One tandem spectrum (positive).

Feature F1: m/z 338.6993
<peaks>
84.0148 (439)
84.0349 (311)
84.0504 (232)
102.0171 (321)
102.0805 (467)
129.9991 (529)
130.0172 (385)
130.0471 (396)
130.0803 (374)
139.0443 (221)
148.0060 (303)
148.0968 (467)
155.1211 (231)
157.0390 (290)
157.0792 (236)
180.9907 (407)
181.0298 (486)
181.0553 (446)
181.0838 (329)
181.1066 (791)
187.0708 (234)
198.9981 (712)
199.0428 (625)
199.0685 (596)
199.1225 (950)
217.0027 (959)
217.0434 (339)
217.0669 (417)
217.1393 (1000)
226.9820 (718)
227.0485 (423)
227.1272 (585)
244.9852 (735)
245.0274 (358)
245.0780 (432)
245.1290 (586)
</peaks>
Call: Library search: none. No formula scored well. Low-mass fragments fit 102.0171 C3H4NO3+. It comes off at 1.5 min.

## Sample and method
Organism or sample type: Staphylococcus aureus
Acquired on: impact
Medium: CA-MHB
Time: 1.0 h
Method: positive polarity, MS2
Strain: LAC
Data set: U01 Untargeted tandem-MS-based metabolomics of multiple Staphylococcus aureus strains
